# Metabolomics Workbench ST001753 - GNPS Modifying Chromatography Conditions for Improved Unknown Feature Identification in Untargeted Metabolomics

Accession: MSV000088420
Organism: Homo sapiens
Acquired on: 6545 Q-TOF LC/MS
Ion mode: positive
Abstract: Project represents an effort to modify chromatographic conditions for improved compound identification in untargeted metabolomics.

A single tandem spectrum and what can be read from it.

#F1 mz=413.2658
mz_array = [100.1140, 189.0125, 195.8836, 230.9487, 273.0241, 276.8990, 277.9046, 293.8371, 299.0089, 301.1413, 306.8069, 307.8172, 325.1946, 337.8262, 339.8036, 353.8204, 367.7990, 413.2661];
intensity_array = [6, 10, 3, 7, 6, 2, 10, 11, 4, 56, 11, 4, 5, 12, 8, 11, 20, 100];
[M+Na]+ of C24H38O4; a weak lead is Diisooctyl phthalate, CC(C)CCCCCOC(=O)c1ccccc1C(=O)OCCCCCC(C)C or something close to it.
